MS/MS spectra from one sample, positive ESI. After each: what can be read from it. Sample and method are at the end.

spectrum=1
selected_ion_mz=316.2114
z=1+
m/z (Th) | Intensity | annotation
102.0912 | 183 | C5H12NO+
103.0944 | 45 | 
123.1166 | 125 | C9H15+
124.1198 | 95 | 
159.0656 | 91 | C7H11O4+
174.1481 | 54 | C9H20NO2+
176.0916 | 643 | C7H14NO4+
177.0950 | 302 | 
185.1724 | 36 | 
216.1229 | 822 | C10H18NO4+
217.1264 | 866 | 
260.1475 | 39 | 
261.1504 | 37 | 
316.2111 | 1000 | C16H30NO5+ precursor
ID: Composition C16H30NO5+; not identified further. (p = 0.95). Elutes at 3.1 min.

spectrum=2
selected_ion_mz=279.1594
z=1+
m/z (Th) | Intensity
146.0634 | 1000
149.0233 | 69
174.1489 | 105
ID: Ion formula probably C16H23O4+. A better scan would help confirm this. Much of the strong signal is not assigned to this ion. Elutes at 3.1 min.

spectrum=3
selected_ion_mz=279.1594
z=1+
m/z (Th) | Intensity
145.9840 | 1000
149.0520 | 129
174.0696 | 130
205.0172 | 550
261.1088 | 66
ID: Ion formula probably C16H23O4+. A better scan would help confirm this. Much of the strong signal is not assigned to this ion. Elutes at 3.1 min.

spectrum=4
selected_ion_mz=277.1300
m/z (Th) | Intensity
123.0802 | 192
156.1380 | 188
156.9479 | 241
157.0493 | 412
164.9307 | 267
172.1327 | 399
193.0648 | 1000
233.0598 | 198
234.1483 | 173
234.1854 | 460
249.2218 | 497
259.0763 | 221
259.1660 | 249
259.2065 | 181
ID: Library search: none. Formula: undetermined. Low-mass fragments fit 156.1380 C9H18NO+, 123.0802 C8H11O+. Elutes at 3.1 min.

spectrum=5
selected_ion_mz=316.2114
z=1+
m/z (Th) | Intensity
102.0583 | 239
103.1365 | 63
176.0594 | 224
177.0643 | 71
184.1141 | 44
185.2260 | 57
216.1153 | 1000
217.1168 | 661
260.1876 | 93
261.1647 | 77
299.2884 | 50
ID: Composition C16H30NO5+; not identified further. A better scan would help confirm this. Elutes at 3.1 min.

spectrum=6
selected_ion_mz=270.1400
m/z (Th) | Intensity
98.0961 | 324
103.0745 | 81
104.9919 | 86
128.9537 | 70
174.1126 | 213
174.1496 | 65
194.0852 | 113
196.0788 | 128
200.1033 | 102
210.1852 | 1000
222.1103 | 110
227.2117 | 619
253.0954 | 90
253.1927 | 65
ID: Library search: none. Formula: undetermined. Elutes at 2.9 min.

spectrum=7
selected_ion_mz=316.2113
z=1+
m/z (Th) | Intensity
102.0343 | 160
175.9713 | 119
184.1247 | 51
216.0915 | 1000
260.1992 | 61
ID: Composition C16H30NO5+; not identified further. A better scan would help confirm this. Much of the strong signal is not assigned to this ion. Elutes at 3.2 min.

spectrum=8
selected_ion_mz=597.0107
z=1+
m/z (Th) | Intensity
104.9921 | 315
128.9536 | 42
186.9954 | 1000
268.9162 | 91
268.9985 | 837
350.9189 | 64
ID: Probably not a sample metabolite as such: salt cluster ion, C14H21O14Na8+. (p = 0.94). Elutes at 2.8 min.

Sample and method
MS platform: LTQ Velos ETD
Run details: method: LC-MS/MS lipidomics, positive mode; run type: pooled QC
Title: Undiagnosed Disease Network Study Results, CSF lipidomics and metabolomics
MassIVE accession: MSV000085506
